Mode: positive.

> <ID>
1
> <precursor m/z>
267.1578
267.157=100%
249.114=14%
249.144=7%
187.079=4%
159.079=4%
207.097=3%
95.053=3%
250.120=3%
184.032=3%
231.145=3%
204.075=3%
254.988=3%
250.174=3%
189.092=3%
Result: Best ion formula, uncertain: C15H23O4+. This scan alone may not settle the call. Observed at 2.7 min.

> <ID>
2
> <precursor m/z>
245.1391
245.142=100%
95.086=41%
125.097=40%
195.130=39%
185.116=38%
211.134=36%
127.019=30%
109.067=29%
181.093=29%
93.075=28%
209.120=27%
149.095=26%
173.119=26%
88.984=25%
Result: Ion formula C12H21O5+; adduct and structure open. This scan alone may not settle the call. Observed at 2.9 min.

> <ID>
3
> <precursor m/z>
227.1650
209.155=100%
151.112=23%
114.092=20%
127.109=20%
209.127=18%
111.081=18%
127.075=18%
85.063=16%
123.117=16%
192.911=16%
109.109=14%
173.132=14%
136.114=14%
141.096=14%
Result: Best ion formula, uncertain: C13H23O3+. Observed at 2.8 min.
Peaks:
  209.155 C13H21O2+ (loss of H2O)
  173.132 C13H17+ (loss of 3 H2O)
  151.112 C10H15O+ (loss of C3H8O2)
  127.075 C7H11O2+
  123.117 C9H15+
  111.081 C7H11O+
  85.063 C5H9O+

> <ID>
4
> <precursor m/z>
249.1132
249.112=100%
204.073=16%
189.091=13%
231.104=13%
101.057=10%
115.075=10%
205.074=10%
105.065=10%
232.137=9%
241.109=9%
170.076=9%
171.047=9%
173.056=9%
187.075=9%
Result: Ion formula C14H17O4+; adduct and structure open. This scan alone may not settle the call. Observed at 2.8 min.

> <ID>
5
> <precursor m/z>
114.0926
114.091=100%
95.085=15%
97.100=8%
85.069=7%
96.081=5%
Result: Ion formula C6H12NO+; adduct and structure open. This scan alone may not settle the call. Observed at 2.7 min.

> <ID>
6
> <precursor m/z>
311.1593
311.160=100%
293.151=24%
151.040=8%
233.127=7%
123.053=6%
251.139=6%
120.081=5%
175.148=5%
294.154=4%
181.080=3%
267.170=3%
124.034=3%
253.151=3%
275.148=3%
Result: Ion C13H24N2NaO5+, likely [M+Na]+ of C13H24N2O5; structure open. Likely class: Carboxylic acids and derivatives. This ion alone may not settle the call. Observed at 2.8 min.
Peaks:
  311.160 C13H24N2NaO5+ precursor
  267.170 C12H24N2NaO3+ (loss of CO2)
  253.151 C11H22N2NaO3+ (loss of C2H2O2)
  151.040 C8H7O3+
  123.053 C4H8N2NaO+
  120.081 C8H10N+

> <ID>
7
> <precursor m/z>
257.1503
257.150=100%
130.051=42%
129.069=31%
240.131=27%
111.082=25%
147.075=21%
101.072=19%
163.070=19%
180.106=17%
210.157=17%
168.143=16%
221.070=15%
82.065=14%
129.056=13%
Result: Ion C12H21N2O4+, likely [M+H]+ of C12H20N2O4; structure open. Likely class: Carboxylic acids and derivatives. This scan alone may not settle the call. Observed at 2.7 min.
Peaks:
  257.150 C12H21N2O4+ precursor
  163.070 C5H11N2O4+ (loss of C7H10)
  147.075 C5H11N2O3+
  130.051 C5H8NO3+
  129.069 C10H9+
  129.056 C6H9O3+
  111.082 C7H11O+
  101.072 C4H9N2O+
  82.065 C5H8N+
Structure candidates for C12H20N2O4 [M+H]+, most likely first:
  N(2)-[(2E)-3-methylhex-2-enoyl]-glutamine, CCCC(C)=CC(=O)NC(CCC(N)=O)C(=O)O, p=12%
  5-amino-2-(hept-2-enoylamino)-5-oxopentanoic acid, CCCCC=CC(=O)NC(CCC(N)=O)C(=O)O (in silico), p=10%
  something else, p=78%

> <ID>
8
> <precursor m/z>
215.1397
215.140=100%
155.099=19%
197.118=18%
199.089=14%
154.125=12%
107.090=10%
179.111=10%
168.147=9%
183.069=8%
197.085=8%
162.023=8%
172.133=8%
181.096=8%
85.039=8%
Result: Ion formula C10H19N2O3+; adduct and structure open. This scan alone may not settle the call. Observed at 2.5 min.

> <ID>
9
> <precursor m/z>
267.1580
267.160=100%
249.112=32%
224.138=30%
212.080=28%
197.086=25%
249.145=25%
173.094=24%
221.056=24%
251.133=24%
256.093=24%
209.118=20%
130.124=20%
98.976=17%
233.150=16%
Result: Best ion formula, uncertain: C15H23O4+. This scan alone may not settle the call. Some main peaks are unassigned, so the spectrum may be mixed. Observed at 2.6 min.

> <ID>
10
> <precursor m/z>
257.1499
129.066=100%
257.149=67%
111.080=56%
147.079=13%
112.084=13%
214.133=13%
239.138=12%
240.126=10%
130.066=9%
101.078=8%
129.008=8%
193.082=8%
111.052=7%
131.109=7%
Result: Best ion formula, uncertain: C12H21N2O4+. Observed at 2.8 min.
Peaks:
  257.149 C12H21N2O4+ precursor
  240.126 C12H18NO4+ (loss of NH3)
  239.138 C12H19N2O3+ (loss of H2O)
  147.079 C10H11O+
  130.066 C9H8N+
  129.066 C5H9N2O2+
  111.080 C7H11O+

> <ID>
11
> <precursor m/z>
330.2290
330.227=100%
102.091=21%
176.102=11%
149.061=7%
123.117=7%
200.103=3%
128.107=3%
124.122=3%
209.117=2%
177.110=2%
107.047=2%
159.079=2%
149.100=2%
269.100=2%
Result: Ion C17H32NO5+, likely [M+H]+ of C17H31NO5; structure open. This scan alone may not settle the call. Observed at 2.6 min.
Peaks:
  330.227 C17H32NO5+ precursor
  159.079 C11H11O+
  149.061 C9H9O2+
  128.107 C7H14NO+
  123.117 C9H15+
  102.091 C5H12NO+
Structure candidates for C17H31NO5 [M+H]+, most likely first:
  CCOC(=O)CCC(=O)OC1CC(C)(C)N(CCO)C(C)(C)C1 (in silico), p=16%
  CCOC(=O)CCC(=O)OC(C)N1C(C)(C)CC(O)CC1(C)C, p=3%
  something else, p=81%

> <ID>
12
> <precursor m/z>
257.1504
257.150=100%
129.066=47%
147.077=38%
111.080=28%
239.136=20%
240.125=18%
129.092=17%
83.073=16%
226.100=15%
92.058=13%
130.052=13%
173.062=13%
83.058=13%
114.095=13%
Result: Best ion formula, uncertain: C12H21N2O4+. Likely class: Carboxylic acids and derivatives. Observed at 2.6 min.
Peaks:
  257.150 C12H21N2O4+ precursor
  240.125 C12H18NO4+ (loss of NH3)
  239.136 C12H19N2O3+ (loss of H2O)
  147.077 C5H11N2O3+
  129.092 C7H13O2+
  129.066 C5H9N2O2+
  111.080 C7H11O+
Structure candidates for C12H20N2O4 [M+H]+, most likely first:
  5-amino-2-(3-methylidenehexanoylamino)-5-oxopentanoic acid, C=C(CCC)CC(=O)NC(CCC(N)=O)C(=O)O, p=6%
  5-amino-2-(hept-2-enoylamino)-5-oxopentanoic acid, CCCCC=CC(=O)NC(CCC(N)=O)C(=O)O (in silico), p=3%
  N(2)-[(2E)-3-methylhex-2-enoyl]-glutamine, CCCC(C)=CC(=O)NC(CCC(N)=O)C(=O)O, p=3%
  something else, p=88%

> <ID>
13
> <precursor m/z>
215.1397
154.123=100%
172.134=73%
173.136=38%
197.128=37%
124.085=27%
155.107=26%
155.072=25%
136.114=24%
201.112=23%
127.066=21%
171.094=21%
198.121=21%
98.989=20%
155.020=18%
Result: Ion C10H19N2O3+, likely [M+H]+ of C10H18N2O3; structure open. This scan alone may not settle the call. Observed at 2.6 min.
Peaks:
  197.128 C10H17N2O2+ (loss of H2O)
  172.134 C9H18NO2+ (loss of HNCO)
  155.107 C9H15O2+ (loss of CH4N2O)
  155.072 C8H11O3+ (loss of C2H8N2)
  154.123 C9H16NO+ (loss of CH3NO2)
  136.114 C9H14N+ (loss of CH5NO3)
Structure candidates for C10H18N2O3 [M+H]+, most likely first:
  Dethiobiotin, CC1NC(=O)NC1CCCCCC(=O)O, p=35%
  2-[1-[(carbamoylamino)methyl]cyclohexyl]acetic acid, NC(=O)NCC1(CC(=O)O)CCCCC1, p=14%
  something else, p=51%

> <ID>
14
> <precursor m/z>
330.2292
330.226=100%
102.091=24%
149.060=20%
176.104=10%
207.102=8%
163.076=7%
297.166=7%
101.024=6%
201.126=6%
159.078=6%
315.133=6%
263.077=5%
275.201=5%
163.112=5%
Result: Best ion formula, uncertain: C17H32NO5+. This scan alone may not settle the call. Observed at 2.6 min.

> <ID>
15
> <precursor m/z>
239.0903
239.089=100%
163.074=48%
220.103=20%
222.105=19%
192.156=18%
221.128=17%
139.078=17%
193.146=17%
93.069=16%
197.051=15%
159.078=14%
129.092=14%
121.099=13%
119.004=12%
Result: Best ion formula, uncertain: C10H16NaO5+. This ion alone may not settle the call. Observed at 2.8 min.

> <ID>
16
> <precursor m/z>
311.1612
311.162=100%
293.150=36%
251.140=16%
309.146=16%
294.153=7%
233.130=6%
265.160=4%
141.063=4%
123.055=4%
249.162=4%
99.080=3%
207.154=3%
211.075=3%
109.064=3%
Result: Ion C13H24N2NaO5+, likely [M+Na]+ of C13H24N2O5; structure open. This ion alone may not settle the call. Observed at 2.8 min.
Peaks:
  293.150 C13H22N2NaO4+ (loss of H2O)
  233.130 C13H17N2O2+ (loss of H7NaO3)
  141.063 C4H10N2NaO2+
  123.055 C6H7N2O+
  109.064 C7H9O+
  99.080 C6H11O+

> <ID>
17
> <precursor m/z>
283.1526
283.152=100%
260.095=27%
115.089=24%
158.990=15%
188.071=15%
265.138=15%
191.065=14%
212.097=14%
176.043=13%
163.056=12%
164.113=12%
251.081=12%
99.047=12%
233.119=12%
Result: Best ion formula, uncertain: C15H23O5+. This scan alone may not settle the call. Some main peaks are unassigned, so the spectrum may be mixed. Observed at 2.5 min.

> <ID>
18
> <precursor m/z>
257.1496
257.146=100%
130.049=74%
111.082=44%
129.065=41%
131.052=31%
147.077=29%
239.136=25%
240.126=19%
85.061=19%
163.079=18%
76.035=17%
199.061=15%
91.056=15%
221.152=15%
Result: Formula: undetermined. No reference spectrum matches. Observed at 2.7 min.

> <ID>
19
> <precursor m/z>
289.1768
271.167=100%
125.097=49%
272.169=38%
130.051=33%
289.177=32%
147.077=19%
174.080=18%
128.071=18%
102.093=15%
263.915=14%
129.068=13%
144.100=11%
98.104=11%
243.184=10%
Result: Ion C13H25N2O5+, likely [M+H]+ of C13H24N2O5; structure open. Likely class: Carboxylic acids and derivatives. This scan alone may not settle the call. Observed at 2.6 min.
Peaks:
  289.177 C13H25N2O5+ precursor
  271.167 C13H23N2O4+ (loss of H2O)
  147.077 C5H11N2O3+
  130.051 C5H8NO3+
  129.068 C10H9+
  128.071 C6H10NO2+
  125.097 C8H13O+
  102.093 C5H12NO+
Structure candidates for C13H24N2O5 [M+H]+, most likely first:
  5-amino-2-(3-hydroxyoctanoylamino)-5-oxopentanoic acid, CCCCCC(O)CC(=O)NC(CCC(N)=O)C(=O)O (in silico), p=14%
  CCCCC(C)(O)CC(=O)NC(CCC(N)=O)C(=O)O, p=5%
  something else, p=81%

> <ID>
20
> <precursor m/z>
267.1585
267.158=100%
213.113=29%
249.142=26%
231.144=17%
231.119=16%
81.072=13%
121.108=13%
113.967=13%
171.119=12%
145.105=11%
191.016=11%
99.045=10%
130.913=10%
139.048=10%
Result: Best ion formula, uncertain: C15H23O4+. Some main peaks are unassigned, so the spectrum may be mixed. Observed at 2.6 min.

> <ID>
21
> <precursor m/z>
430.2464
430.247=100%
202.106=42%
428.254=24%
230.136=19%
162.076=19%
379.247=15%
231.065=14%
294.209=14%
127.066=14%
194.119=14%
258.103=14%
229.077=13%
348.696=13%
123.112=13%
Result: Best ion formula, uncertain: C21H36NO8+. This scan alone may not settle the call. Observed at 2.9 min.

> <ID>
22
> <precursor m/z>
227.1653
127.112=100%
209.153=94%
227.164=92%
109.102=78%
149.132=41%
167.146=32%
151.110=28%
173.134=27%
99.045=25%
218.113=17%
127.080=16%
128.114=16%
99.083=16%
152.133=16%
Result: Best ion formula, uncertain: C13H23O3+. Observed at 3.0 min.
Peaks:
  227.164 C13H23O3+ precursor
  209.153 C13H21O2+ (loss of H2O)
  173.134 C13H17+ (loss of 3 H2O)
  149.132 C11H17+ (loss of C2H6O3)
  127.112 C8H15O+
  109.102 C8H13+
  99.045 C5H7O2+

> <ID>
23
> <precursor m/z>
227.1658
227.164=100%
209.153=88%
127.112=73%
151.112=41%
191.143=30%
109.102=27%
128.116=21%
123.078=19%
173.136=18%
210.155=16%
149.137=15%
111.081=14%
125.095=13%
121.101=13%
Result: Ion C13H23O3+, likely [M+H]+ of C13H22O3; structure open. Observed at 2.9 min.
Peaks:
  227.164 C13H23O3+ precursor
  209.153 C13H21O2+ (loss of H2O)
  191.143 C13H19O+ (loss of 2 H2O)
  151.112 C10H15O+ (loss of C3H8O2)
  127.112 C8H15O+
  125.095 C8H13O+
  121.101 C9H13+
  111.081 C7H11O+
  109.102 C8H13+
Structure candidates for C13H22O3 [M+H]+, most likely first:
  6,6-dimethyl-2,5,10-undecanetrione, CC(=O)CCCC(C)(C)C(=O)CCC(C)=O, p=18%
  something else, p=82%

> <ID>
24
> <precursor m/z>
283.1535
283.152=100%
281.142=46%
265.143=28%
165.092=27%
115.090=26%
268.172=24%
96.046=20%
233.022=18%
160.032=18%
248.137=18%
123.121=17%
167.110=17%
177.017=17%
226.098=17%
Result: Best ion formula, uncertain: C15H23O5+. This scan alone may not settle the call. Some main peaks are unassigned, so the spectrum may be mixed. Observed at 2.6 min.

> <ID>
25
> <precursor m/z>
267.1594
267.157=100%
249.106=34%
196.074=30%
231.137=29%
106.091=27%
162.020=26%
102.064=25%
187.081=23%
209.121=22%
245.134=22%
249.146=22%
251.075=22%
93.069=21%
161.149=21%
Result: Best ion formula, uncertain: C15H23O4+. Some main peaks are unassigned, so the spectrum may be mixed. Observed at 2.7 min.

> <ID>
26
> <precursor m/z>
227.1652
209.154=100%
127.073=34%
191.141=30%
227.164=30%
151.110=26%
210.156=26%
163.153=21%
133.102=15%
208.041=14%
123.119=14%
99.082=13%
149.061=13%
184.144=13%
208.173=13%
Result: Best ion formula, uncertain: C13H23O3+. Observed at 2.7 min.
Peaks:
  227.164 C13H23O3+ precursor
  209.154 C13H21O2+ (loss of H2O)
  191.141 C13H19O+ (loss of 2 H2O)
  151.110 C10H15O+ (loss of C3H8O2)
  133.102 C10H13+ (loss of C3H10O3)
  99.082 C6H11O+

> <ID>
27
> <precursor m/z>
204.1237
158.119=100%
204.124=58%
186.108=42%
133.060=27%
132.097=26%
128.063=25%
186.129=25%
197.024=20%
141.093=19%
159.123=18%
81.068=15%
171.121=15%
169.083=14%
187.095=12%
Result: Best ion formula, uncertain: C9H18NO4+. Observed at 2.6 min.

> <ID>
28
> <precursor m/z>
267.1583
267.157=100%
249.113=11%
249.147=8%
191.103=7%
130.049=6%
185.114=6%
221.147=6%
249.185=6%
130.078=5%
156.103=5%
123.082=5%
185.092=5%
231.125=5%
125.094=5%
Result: Best ion formula, uncertain: C15H23O4+. This scan alone may not settle the call. Observed at 2.7 min.

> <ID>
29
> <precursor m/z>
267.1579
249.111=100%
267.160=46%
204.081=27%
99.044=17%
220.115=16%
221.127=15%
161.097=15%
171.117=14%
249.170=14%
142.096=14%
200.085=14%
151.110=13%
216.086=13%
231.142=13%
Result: Best ion formula, uncertain: C15H23O4+. This scan alone may not settle the call. Some main peaks are unassigned, so the spectrum may be mixed. Observed at 2.9 min.

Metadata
Sample origin: Homo sapiens
MS platform: maXis
Preparation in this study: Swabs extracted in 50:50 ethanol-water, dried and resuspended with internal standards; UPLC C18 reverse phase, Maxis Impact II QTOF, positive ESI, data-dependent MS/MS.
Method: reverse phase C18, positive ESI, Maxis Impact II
Clinical group: healthy
Material: skin swab, armpit
Time: Week 11
Title: Lululemon clothes study
Tags: clothes, beauty
